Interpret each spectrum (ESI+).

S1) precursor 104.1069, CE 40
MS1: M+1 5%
58.0653(1) <C3H8N+>; 59.0732(1); 60.0809(14) <C3H10N+>; 104.1069(100) <precursor>
Result: Tentatively Choline, C[N+](C)(C)CCO (C5H14NO, [M]+). Class: Organonitrogen compounds. Estimated probability 0.58. RT 11.4 min.
Structure candidates for C5H14NO [M]+, most likely first: 0.58 Choline, C[N+](C)(C)CCO | 0.42 something else

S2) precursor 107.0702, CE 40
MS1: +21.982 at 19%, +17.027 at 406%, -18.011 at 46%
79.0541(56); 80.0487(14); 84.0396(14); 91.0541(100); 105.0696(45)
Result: Ion formula C4H11O3+; adduct and structure open. A better scan would help confirm this. RT 11.5 min.

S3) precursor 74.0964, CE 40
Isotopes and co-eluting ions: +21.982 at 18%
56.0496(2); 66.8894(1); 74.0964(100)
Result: Ion formula probably C4H12N+. A better scan would help confirm this. RT 11.5 min.

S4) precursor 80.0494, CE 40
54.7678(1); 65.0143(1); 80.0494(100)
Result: Ion formula C5H6N+; adduct and structure open. A better scan would help confirm this. RT 11.5 min.

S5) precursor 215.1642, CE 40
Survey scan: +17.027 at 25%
67.0542(11) <C5H7+>; 71.0489(16) <C4H7O+>; 73.0639(9) <C4H9O+>; 73.0840(12); 83.0857(9) <C6H11+>;
90.0909(8); 91.0942(12); 109.1012(16) <C8H13+>; 125.0062(11); 127.1114(100) <C8H15O+>
Result: Likely formula C12H22O3 ([M+H]+, ion C12H23O3+). Estimated probability 0.74. RT 11.5 min.

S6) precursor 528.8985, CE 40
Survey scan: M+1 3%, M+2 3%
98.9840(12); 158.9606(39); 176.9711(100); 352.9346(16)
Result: Likely inorganic or metal-containing ion. Estimated probability 0.80. RT 11.7 min.

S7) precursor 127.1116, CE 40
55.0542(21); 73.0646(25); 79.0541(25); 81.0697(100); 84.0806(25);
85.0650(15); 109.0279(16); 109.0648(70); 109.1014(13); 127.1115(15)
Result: Neutral losses: C2H6O to 81.0697. Fragments with one fitting formula: 109.1014 C8H13+, 85.0650 C5H9O+, 84.0806 C5H10N+, 81.0697 C6H9+, 73.0646 C4H9O+, 55.0542 C4H7+. Formula: undetermined. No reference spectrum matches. The spectrum may be mixed. RT 11.6 min.

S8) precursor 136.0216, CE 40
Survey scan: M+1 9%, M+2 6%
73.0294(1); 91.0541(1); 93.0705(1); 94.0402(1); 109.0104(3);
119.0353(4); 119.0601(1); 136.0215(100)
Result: Ion formula probably C7H6NS+. RT 11.6 min.

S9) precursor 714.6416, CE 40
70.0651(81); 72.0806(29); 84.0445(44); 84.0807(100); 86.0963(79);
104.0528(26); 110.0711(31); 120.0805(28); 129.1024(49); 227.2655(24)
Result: Fragments with one fitting formula: 129.1024 C6H13N2O+, 120.0805 C8H10N+, 110.0711 C5H8N3+, 86.0963 C5H12N+, 84.0807 C5H10N+, 84.0445 C4H6NO+, 72.0806 C4H10N+, 70.0651 C4H8N+. Formula: undetermined. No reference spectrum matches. The spectrum may be mixed. RT 11.4 min.

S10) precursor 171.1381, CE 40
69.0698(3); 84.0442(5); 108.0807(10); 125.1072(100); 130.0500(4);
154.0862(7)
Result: Ion formula probably C10H19O2+. The spectrum may be mixed. RT 11.6 min.

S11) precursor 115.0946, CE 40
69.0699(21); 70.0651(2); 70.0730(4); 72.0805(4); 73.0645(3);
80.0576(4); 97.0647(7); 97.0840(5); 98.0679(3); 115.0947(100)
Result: Likely formula C6H11NO ([M+H]+, ion C6H12NO+). The selected precursor is its M+1 isotope peak. Estimated probability 0.80. The spectrum may be mixed. RT 11.7 min.

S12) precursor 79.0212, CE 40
61.0107(18) <C2H5S+>; 62.0186(4); 63.9978(52); 72.9766(2); 79.0211(100) <precursor>
Result: Tentatively Dimethyl sulfoxide, C[S+](C)[O-] (C2H6OS, [M+H]+). Estimated probability 0.65. RT 11.6 min.
Structure candidates for C2H6OS [M+H]+, most likely first: 0.65 Dimethyl sulfoxide, C[S+](C)[O-] | 0.35 something else

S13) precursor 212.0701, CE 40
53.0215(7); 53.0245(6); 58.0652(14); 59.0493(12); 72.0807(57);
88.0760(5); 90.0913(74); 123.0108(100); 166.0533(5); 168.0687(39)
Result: Fragments with one fitting formula: 90.0913 C4H12NO+, 72.0807 C4H10N+, 59.0493 C3H7O+, 58.0652 C3H8N+. Formula: undetermined. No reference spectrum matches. The spectrum may be mixed. RT 11.6 min.

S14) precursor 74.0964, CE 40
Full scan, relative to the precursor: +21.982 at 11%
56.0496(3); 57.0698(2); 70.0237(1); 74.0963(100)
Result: Ion formula C4H12N+; adduct and structure open. RT 11.6 min.

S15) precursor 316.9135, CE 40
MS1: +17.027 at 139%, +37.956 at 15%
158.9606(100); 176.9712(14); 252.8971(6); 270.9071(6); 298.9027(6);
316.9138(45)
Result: Likely inorganic or metal-containing ion. Estimated probability 0.80. RT 11.6 min.

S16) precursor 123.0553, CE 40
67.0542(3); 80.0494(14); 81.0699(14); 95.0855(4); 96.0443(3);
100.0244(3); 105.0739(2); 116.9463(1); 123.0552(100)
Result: Ion formula C6H7N2O+; adduct and structure open. A better scan would help confirm this. The spectrum may be mixed. RT 11.6 min.

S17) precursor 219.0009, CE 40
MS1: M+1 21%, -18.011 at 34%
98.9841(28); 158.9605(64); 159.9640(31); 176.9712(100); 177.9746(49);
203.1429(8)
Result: Likely inorganic or metal-containing ion. Estimated probability 0.80. RT 11.6 min.

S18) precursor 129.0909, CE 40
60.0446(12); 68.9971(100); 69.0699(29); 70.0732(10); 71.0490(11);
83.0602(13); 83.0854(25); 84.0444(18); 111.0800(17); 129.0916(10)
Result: Likely formula C7H12O2 ([M+H]+, ion C7H13O2+). The spectrum may be mixed. RT 11.5 min.

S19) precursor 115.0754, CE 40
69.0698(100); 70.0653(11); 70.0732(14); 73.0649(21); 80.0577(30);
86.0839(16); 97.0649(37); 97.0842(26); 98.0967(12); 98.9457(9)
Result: Neutral losses: H2O to 97.0649, CH2O2 to 69.0698. Fragments with one fitting formula: 97.0649 C6H9O+, 73.0649 C4H9O+, 70.0653 C4H8N+, 69.0698 C5H9+. Formula: undetermined. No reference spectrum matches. The spectrum may be mixed. RT 11.4 min.

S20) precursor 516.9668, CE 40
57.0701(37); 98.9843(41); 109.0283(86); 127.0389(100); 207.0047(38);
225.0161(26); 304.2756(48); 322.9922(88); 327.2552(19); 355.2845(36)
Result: Fragments with one fitting formula: 127.0389 C6H7O3+, 109.0283 C6H5O2+, 57.0701 C4H9+. Formula: undetermined. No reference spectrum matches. RT 11.5 min.

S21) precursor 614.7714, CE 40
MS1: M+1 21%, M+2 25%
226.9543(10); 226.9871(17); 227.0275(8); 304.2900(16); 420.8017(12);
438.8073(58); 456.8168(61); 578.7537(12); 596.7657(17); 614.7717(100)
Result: Likely inorganic or metal-containing ion. Estimated probability 0.80. RT 11.5 min.

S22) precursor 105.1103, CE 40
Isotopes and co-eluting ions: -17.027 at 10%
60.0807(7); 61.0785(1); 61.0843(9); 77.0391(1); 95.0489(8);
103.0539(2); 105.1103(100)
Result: Ion formula C5H14NO+; adduct and structure open. The selected precursor is its M+1 isotope peak. RT 11.5 min.

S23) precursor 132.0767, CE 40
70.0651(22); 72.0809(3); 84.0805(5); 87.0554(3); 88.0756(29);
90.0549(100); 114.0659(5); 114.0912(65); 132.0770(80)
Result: Likely Creatine, CN(CC(=O)O)C(=N)N (C4H9N3O2, [M+H]+). The spectrum may be mixed. RT 11.6 min.

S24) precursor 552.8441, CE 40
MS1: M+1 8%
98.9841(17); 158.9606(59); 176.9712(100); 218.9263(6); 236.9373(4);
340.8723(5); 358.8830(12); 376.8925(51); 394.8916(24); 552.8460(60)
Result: Likely inorganic or metal-containing ion. Estimated probability 0.80. RT 11.6 min.

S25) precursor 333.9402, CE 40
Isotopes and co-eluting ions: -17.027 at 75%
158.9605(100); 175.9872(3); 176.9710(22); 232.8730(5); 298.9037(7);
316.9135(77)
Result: Likely inorganic or metal-containing ion. Estimated probability 0.80. RT 11.6 min.

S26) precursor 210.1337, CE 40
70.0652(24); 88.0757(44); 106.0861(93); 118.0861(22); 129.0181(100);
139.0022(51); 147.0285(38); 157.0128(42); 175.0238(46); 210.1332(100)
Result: Ion formula probably C8H20NO5+. The spectrum may be mixed. RT 11.5 min.

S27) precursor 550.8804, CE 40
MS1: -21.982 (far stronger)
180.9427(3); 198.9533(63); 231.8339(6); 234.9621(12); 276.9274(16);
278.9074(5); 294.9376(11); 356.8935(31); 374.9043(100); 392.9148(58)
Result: Likely inorganic or metal-containing ion. Estimated probability 0.80. RT 11.5 min.

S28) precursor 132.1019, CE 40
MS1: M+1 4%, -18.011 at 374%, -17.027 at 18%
70.0651(9) <C4H8N+>; 84.0806(2) <C5H10N+>; 87.0551(2); 88.0756(12) <C4H10NO+>; 90.0549(54) <C3H8NO2+>;
114.0912(25) <C6H12NO+>; 132.1017(100) <precursor>
Result: Tentatively 4-(2-Hydroxyethyl)morpholine, OCCN1CCOCC1 or a related isomer (C6H13NO2, [M+H]+). Estimated probability 0.51. RT 11.5 min.
Structure candidates for C6H13NO2 [M+H]+, most likely first: 0.51 4-(2-Hydroxyethyl)morpholine, OCCN1CCOCC1 | 0.49 something else

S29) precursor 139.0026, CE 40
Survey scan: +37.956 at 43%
55.0181(12) <C3H3O+>; 68.9971(100) <C3HO2+>; 81.0697(7); 93.0698(8); 97.0647(8);
97.0757(8); 98.0963(16); 111.0076(66) <C5H3O3+>; 111.0916(34); 121.0394(11)
Result: Ion formula probably C6H3O4+. Possibly formed in the source. Estimated probability 0.59. RT 11.4 min.

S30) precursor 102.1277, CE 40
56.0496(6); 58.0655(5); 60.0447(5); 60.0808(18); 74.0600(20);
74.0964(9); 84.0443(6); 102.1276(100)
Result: Ion formula C6H16N+; adduct and structure open. The spectrum may be mixed. RT 11.5 min.

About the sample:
MS platform: Thermo Q Exactive HF-X Orbitrap
Method: data-dependent MS/MS, positive mode
Run type: pooled QC
Run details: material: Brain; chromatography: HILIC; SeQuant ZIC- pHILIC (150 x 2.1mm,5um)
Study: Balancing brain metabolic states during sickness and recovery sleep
